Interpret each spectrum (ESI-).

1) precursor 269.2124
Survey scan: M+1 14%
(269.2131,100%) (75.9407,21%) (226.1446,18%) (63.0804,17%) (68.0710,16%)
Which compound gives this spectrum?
Ion formula probably C16H29O3-. RT = 519 s Energy setting: 77.

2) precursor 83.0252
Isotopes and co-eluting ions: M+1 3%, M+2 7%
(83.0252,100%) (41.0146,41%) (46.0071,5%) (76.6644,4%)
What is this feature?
Ion C3H3N2O-, likely [M-H]- of C3H4N2O; structure open. This scan alone may not settle the call. RT = 521 s Energy setting: 77.
Ranked candidates for C3H4N2O [M-H]-: N-cyanoacetamide, CC(=O)NC#N, p=0.38; none of these, p=0.62

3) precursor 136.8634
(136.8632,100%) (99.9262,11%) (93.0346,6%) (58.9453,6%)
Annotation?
Likely inorganic or metal-containing ion. This scan alone may not settle the call. The spectrum may be mixed. RT = 524 s Energy setting: 77.

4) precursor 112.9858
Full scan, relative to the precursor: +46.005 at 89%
(68.9959,100%) [CF3-] (41.9988,14%) (64.1473,12%) (57.5721,11%)
Best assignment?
Tentatively Trifluoroacetic acid, O=C(O)C(F)(F)F (C2HF3O2, [M-H]-). Class: Carboxylic acids and derivatives. RT = 522 s Energy setting: 77.
Ranked candidates for C2HF3O2 [M-H]-: Trifluoroacetic acid, O=C(O)C(F)(F)F, p=0.52; none of these, p=0.48

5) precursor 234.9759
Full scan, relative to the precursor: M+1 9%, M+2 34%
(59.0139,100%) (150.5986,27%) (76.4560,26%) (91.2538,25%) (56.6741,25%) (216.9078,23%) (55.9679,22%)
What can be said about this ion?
Likely inorganic or metal-containing ion. This scan alone may not settle the call. RT = 523 s Energy setting: 77.

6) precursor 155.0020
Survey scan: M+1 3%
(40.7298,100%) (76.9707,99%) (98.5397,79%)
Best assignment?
Composition C3H7O5S-; not identified further. This scan alone may not settle the call. RT = 519 s Energy setting: 77.

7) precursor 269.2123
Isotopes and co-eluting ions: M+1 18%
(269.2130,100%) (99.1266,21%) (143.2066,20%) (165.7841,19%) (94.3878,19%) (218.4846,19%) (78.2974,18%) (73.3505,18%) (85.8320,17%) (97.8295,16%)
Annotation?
Ion formula probably C16H29O3-. This scan alone may not settle the call. Much of the strong signal is not assigned to this ion. RT = 526 s Energy setting: 77.

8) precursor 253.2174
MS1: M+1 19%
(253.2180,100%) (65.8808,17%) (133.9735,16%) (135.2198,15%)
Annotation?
Ion formula probably C16H29O2-. This scan alone may not settle the call. RT = 519 s Energy setting: 77.

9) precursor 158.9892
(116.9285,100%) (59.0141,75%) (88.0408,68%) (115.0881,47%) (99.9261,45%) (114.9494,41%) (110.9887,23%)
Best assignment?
Not annotated. The spectrum may be mixed. RT = 525 s Energy setting: 77.

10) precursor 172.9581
(154.9475,100%) [C2H3O4S2-] (76.9703,37%) [CHO2S-] (136.9365,17%) [C2HO3S2-] (66.0476,15%)
What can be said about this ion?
Ion formula probably C2H5O5S2-. This scan alone may not settle the call. The spectrum may be mixed. RT = 522 s Energy setting: 77.

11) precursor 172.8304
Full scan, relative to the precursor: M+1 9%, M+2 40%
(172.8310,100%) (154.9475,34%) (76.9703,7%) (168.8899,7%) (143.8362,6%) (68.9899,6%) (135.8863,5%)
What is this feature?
Likely inorganic or metal-containing ion. RT = 523 s Energy setting: 77.

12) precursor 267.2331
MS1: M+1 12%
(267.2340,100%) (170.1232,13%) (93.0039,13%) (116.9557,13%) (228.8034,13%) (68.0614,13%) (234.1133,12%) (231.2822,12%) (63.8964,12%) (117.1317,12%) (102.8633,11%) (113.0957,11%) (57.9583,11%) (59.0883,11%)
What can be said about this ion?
Ion formula probably C17H31O2-. Much of the strong signal is not assigned to this ion. RT = 524 s Energy setting: 77.

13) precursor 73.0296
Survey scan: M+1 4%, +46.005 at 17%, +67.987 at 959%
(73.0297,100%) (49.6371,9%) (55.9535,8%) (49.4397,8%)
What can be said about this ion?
Composition C3H5O2-; not identified further. This scan alone may not settle the call. RT = 521 s Energy setting: 77.

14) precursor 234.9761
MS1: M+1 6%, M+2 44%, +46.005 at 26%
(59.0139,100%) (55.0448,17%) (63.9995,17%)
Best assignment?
Likely inorganic or metal-containing ion. This scan alone may not settle the call. RT = 527 s Energy setting: 77.

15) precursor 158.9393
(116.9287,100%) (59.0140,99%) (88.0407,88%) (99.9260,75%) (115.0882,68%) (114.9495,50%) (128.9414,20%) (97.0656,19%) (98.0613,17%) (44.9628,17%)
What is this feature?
Likely inorganic or metal-containing ion. This scan alone may not settle the call. The spectrum may be mixed. RT = 526 s Energy setting: 77.

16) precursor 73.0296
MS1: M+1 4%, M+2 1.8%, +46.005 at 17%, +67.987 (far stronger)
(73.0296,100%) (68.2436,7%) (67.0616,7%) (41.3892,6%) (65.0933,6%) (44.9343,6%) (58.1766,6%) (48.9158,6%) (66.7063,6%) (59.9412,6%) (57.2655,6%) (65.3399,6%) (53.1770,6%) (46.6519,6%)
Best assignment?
Ion formula probably C3H5O2-. RT = 525 s Energy setting: 77.

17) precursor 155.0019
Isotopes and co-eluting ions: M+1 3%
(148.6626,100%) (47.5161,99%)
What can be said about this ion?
Ion formula probably C3H7O5S-. This scan alone may not settle the call. Much of the strong signal is not assigned to this ion. RT = 523 s Energy setting: 77.

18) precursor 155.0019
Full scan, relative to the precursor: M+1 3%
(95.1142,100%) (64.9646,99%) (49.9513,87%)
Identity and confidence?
Ion formula probably C3H7O5S-. This scan alone may not settle the call. Much of the strong signal is not assigned to this ion. RT = 527 s Energy setting: 77.

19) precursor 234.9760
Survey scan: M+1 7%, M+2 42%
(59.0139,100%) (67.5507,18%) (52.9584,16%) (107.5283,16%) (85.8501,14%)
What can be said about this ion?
Likely inorganic or metal-containing ion. This scan alone may not settle the call. RT = 519 s Energy setting: 77.

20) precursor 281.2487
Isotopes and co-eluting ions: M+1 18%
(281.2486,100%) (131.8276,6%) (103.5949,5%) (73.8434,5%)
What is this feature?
Ion formula probably C18H33O2-. This scan alone may not settle the call. RT = 524 s Energy setting: 77.

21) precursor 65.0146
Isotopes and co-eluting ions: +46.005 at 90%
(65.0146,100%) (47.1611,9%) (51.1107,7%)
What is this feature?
Ion formula probably C3HN2-. This scan alone may not settle the call. RT = 522 s Energy setting: 77.

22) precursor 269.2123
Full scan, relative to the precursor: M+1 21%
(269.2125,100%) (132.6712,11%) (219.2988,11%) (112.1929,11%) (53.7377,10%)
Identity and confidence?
Ion formula probably C16H29O3-. This scan alone may not settle the call. RT = 522 s Energy setting: 77.

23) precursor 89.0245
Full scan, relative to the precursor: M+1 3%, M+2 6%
(89.0245,100%) [precursor] (43.0190,37%) [C2H3O-] (41.0034,11%) [C2HO-] (44.8217,6%) (75.7423,5%) (79.5692,5%) (79.7457,4%)
Annotation?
Composition C3H5O3-; not identified further. RT = 521 s Energy setting: 77.

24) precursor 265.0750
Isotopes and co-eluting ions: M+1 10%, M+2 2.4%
(59.0139,100%) [C2H3O2-] (85.0298,8%) [C4H5O2-] (96.9605,5%) [HO4S-] (193.8181,5%) (245.1260,4%)
Best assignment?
Ion C10H17O6S-, likely [M-H]- of C10H18O6S; structure open. This scan alone may not settle the call. RT = 527 s Energy setting: 77.

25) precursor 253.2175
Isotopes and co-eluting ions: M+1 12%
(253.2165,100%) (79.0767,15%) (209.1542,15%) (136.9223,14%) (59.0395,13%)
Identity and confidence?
Ion C16H29O2-, likely [M-H]- of C16H30O2; structure open. RT = 523 s Energy setting: 77.

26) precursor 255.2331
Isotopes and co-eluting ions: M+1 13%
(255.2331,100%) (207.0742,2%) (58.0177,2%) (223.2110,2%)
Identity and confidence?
Composition C16H31O2-; not identified further. RT = 520 s Energy setting: 77.

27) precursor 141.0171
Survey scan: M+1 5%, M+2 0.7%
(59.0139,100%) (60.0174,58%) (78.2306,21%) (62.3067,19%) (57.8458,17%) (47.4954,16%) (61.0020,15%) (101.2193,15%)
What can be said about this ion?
Ion formula probably C4H6NaO4-. This ion alone may not settle the call. Much of the strong signal is not assigned to this ion. RT = 523 s Energy setting: 77.

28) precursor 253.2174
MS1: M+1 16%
(253.2162,100%) [precursor] (209.1558,22%) [C13H21O2-] (74.4233,13%)
What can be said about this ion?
Ion C16H29O2-, likely [M-H]- of C16H30O2; structure open. This scan alone may not settle the call. RT = 527 s Energy setting: 77.

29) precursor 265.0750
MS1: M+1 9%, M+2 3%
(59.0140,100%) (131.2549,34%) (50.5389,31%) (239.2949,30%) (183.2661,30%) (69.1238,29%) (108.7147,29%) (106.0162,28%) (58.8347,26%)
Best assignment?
Ion formula probably C10H17O6S-. Much of the strong signal is not assigned to this ion. RT = 524 s Energy setting: 77.

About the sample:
Instrument: Thermo Orbitrap Exploris 240
Run type: pooled QC
Sample metadata: material: Bacterial cells
Title: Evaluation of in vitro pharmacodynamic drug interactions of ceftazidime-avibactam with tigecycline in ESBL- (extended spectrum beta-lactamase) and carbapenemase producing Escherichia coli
